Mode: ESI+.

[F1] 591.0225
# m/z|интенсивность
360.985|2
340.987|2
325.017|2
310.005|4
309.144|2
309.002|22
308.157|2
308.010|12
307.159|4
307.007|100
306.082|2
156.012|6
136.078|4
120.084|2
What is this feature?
Best ion formula, uncertain: C20H18Cl2N8NaO4S2+. This scan alone may not settle the call. (p = 0.68). RT = 221 s

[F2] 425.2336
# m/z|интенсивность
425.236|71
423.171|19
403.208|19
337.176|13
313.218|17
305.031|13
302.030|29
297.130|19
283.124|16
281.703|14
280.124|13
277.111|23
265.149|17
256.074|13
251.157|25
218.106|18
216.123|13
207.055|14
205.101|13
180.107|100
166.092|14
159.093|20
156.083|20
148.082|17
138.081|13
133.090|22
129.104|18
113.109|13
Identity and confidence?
Small ions: 129.104 C6H13N2O+, 113.109 C6H13N2+. RT = 279 s

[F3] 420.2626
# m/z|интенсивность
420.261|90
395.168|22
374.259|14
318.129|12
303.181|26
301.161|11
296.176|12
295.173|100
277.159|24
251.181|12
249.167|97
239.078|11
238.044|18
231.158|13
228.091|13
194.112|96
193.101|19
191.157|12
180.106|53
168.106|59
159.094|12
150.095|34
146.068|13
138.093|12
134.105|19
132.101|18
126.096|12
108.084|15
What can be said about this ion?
Precursor loses CH2O2 to 374.259. Small ions: 138.093 C8H12NO+. RT = 285 s

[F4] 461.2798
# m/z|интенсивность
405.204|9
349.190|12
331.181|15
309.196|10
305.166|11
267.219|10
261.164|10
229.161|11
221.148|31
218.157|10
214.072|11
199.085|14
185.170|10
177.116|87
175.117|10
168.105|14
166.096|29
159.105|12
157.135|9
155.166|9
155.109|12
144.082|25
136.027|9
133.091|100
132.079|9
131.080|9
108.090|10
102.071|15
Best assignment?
Small ions: 157.135 C8H17N2O+, 155.109 C9H15O2+, 131.080 C5H11N2O2+. RT = 286 s

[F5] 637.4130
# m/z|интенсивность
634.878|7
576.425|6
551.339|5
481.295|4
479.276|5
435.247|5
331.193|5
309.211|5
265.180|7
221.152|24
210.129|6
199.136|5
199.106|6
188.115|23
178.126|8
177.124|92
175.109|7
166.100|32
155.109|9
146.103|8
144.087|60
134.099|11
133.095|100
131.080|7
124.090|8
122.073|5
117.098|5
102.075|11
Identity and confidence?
Small ions: 133.095 C5H13N2O2+, 131.080 C5H11N2O2+. RT = 316 s

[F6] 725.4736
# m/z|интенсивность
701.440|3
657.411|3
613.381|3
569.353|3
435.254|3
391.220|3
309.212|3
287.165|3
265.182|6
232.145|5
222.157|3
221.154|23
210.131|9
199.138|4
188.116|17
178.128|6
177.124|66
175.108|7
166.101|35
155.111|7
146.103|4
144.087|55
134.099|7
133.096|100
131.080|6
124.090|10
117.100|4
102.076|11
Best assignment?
Small ions: 133.096 C5H13N2O2+, 131.080 C5H11N2O2+. RT = 329 s

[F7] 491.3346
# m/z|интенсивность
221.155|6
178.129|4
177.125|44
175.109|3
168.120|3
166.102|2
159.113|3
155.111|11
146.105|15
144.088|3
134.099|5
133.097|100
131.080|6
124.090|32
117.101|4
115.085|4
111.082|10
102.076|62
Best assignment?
Small ions: 131.080 C5H11N2O2+, 111.082 C7H11O+. RT = 331 s

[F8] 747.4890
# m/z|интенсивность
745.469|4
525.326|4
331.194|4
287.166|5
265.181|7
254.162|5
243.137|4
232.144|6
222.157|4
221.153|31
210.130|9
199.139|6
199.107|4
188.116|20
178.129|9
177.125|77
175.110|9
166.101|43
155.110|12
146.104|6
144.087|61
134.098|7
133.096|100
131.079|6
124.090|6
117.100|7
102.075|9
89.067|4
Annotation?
Small ions: 133.096 C5H13N2O2+, 117.100 C5H13N2O+. RT = 332 s

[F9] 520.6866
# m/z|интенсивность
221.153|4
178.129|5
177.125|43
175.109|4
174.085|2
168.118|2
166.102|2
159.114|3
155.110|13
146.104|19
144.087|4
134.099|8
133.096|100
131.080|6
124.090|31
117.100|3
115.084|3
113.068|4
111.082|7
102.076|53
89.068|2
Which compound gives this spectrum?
Small ions: 131.080 C5H11N2O2+, 111.082 C7H11O+. RT = 337 s

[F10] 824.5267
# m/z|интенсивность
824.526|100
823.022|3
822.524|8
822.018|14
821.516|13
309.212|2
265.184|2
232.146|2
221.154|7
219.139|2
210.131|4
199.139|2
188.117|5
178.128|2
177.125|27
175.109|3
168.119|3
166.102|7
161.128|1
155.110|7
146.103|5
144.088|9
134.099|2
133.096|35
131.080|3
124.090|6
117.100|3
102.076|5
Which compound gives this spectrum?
Small ions: 133.096 C5H13N2O2+, 131.080 C5H11N2O2+. RT = 339 s

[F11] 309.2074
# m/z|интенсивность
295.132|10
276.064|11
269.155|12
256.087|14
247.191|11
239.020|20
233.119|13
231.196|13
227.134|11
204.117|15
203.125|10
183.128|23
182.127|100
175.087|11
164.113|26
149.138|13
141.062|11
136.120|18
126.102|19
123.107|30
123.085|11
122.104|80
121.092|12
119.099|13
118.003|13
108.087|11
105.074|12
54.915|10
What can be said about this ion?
Small ions: 149.138 C5H17N4O+. RT = 344 s

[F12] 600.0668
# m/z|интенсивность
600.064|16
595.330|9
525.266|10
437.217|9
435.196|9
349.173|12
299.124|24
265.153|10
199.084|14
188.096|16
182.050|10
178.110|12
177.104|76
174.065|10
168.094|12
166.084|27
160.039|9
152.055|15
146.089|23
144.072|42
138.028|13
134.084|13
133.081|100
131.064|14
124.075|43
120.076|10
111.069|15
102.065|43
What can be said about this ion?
Small ions: 138.028 C5H4N3O2+, 102.065 C3H8N3O+. RT = 367 s

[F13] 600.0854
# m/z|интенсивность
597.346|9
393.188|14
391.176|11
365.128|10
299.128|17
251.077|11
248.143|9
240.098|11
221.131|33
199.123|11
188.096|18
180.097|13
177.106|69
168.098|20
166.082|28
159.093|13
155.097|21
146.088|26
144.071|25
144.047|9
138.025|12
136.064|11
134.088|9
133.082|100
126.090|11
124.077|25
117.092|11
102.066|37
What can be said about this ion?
Tentative formulas, best first: C31H17F3N3O5S+, score 0.16. RT = 368 s

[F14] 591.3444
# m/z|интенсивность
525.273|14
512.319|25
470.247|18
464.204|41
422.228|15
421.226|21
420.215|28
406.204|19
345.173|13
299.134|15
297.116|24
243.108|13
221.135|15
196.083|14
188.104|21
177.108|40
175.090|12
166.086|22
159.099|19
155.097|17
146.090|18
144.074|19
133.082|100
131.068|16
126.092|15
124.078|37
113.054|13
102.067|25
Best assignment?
Small ions: 124.078 C7H10NO+. RT = 383 s

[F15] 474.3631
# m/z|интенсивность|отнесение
474.363|34|C29H48NO4+ precursor
456.357|13|
416.346|7|
415.347|34|
414.341|93|C27H44NO2+ (C2H4O2 lost)
397.328|7|C24H45O4+ (C5H3N lost)
396.330|16|C27H42NO+ (C2H6O3 lost)
386.317|10|
385.312|33|C26H41O2+ (C3H7NO2 lost)
274.229|12|
273.225|100|
256.216|10|
255.213|29|C19H27+
213.166|4|
185.137|5|
166.122|4|C10H16NO+
163.113|19|C11H15O+
162.135|12|
161.135|33|
149.134|6|C11H17+
149.098|18|C10H13O+
147.119|10|
145.104|5|
140.108|5|C8H14NO+
133.103|7|C10H13+
131.087|12|C10H11+
121.103|10|C9H13+
107.089|5|
Which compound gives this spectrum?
Ion formula C29H48NO4+; adduct and structure open. Class: Steroids and steroid derivatives. (p = 0.99). RT = 403 s

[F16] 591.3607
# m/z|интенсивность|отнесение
569.330|14|
548.280|16|
470.266|31|
437.234|19|
345.178|13|C13H29O10+
337.157|15|
303.165|18|
289.156|17|C21H21O+
277.094|16|C11H17O8+
255.151|14|
221.128|17|
204.773|14|
180.103|17|
177.110|81|C8H17O4+
177.055|14|C10H9O3+
175.090|20|
168.103|13|
155.093|34|
146.092|47|
144.076|30|
134.092|19|
133.087|76|C6H13O3+
131.072|17|C6H11O3+
129.092|17|C7H13O2+
124.081|21|
117.090|29|C6H13O2+
111.074|18|
102.068|100|
Best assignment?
Tentatively HO-PEG13-OH, OCCOCCOCCOCCOCCOCCOCCOCCOCCOCCOCCOCCOCCO or a related isomer (C26H54O14, [M+H]+). (p = 0.58). RT = 410 s.
Structure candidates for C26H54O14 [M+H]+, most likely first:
- 47% HO-PEG13-OH, OCCOCCOCCOCCOCCOCCOCCOCCOCCOCCOCCOCCOCCO
- 53% something else

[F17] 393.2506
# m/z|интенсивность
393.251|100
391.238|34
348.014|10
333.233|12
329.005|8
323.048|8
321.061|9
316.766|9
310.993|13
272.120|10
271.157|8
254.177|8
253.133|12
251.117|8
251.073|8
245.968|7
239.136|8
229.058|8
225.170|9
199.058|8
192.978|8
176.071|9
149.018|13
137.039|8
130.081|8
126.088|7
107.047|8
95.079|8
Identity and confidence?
Precursor loses C2H4O2 to 333.233. RT = 440 s

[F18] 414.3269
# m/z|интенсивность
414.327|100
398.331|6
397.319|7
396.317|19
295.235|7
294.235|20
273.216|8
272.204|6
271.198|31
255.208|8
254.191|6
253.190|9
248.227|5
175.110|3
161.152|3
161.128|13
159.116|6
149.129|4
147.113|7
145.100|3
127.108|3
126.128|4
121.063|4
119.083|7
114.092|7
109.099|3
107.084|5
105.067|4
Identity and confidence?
Precursor loses H2O to 396.317. Small ions: 126.128 C8H16N+. RT = 451 s

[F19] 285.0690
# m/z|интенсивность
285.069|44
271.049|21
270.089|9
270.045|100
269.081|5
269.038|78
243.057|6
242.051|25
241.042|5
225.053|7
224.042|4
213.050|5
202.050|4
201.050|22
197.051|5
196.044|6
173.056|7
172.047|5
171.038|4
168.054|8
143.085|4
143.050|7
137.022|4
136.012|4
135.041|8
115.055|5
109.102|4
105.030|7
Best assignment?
Tentative formulas, best first: C9H14N2NaO7+, score 0.19. RT = 455 s

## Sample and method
Organism or sample type: Homo sapiens
Instrument: maXis
Study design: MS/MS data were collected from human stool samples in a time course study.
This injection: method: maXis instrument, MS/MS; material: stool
Study: Human Stool Study from Human Stool
Keywords: Human, Time Course, Stool
Accession: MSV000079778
